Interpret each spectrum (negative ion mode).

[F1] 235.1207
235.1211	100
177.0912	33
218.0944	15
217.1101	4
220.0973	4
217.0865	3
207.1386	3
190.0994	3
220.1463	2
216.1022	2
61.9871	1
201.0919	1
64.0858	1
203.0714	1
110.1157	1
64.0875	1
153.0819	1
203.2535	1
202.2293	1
Losses from the precursor: NH3 to 218.0944, H2O to 217.1101. Ranked ion formulas (unconfirmed): C11H15N4O2-, score 0.81. If right, neutral C11H16N4O2, [M-H]-. Under C11H15N4O2-: peaks explained: 218.0944 C11H12N3O2-, 217.1101 C11H13N4O-, 190.0994 C10H12N3O-. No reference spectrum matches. Retention time: 7.9 min. Energy setting: 35.

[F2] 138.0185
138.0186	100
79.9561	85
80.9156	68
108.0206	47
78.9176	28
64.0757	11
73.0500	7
Likely inorganic or metal-containing ion. Retention time: 8.8 min. Energy setting: 35.

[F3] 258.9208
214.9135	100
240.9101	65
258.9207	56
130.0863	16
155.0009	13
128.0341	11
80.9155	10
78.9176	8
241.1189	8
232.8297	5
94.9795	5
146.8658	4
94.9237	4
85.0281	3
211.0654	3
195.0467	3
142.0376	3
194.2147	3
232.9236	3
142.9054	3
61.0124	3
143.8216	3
Likely inorganic or metal-containing ion. Retention time: 9.7 min. Energy setting: 35.

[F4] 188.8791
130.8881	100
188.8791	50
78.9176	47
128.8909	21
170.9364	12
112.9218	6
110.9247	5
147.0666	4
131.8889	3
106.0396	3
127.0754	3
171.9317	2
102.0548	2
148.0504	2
Likely inorganic or metal-containing ion. The spectrum may be mixed. Retention time: 9.7 min. Energy setting: 35.

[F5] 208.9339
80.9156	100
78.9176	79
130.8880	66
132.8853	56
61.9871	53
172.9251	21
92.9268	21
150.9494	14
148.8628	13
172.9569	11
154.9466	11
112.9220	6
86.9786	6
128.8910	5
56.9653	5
Likely inorganic or metal-containing ion. Retention time: 9.7 min. Energy setting: 35.

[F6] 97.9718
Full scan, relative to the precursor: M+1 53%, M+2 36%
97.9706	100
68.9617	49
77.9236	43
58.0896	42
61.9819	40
Likely inorganic or metal-containing ion. Retention time: 10.2 min. Energy setting: 35.

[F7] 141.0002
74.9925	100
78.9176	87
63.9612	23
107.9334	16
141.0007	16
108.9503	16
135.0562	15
Likely inorganic or metal-containing ion. The spectrum may be mixed. Retention time: 8.4 min. Energy setting: 35.

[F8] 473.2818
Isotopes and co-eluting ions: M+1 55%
473.2825	100	precursor
205.1593	8	C14H21O-
457.2525	3	C27H38O4P- (CH4 lost)
166.0535	1
203.9545	1
255.2217	1
206.0547	1
83.0404	1
242.9272	1
124.8846	1
Ion formula probably C28H42O4P-. Retention time: 7.7 min. Energy setting: 35.
Ranked candidates for C28H43O4P [M-H]-: CC(C)(C)CC(C)(C)c1ccc(OP(=O)(O)Oc2ccc(C(C)(C)CC(C)(C)C)cc2)cc1, p=31%; bis(4-octylphenyl) hydrogen phosphate, CCCCCCCCc1ccc(OP(=O)(O)Oc2ccc(CCCCCCCC)cc2)cc1, p=3%; bis(2,4-ditert-butylphenyl) hydrogen phosphate, CC(C)(C)c1ccc(OP(=O)(O)Oc2ccc(C(C)(C)C)cc2C(C)(C)C)c(C(C)(C)C)c1, p=3%; not listed, p=63%

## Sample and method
Mass spectrometer: Q Exactive
This injection: method: HILIC negative mode DDA; material: marine particulate matter on filter; setting: Puget Sound seawater, 8 m depth, summer; treatment: 13C7,15N-labelled homarine; dose: 90 nM; latitude and longitude as deposited: 48.15 N, 123.01 W; time: 24 hours
Title: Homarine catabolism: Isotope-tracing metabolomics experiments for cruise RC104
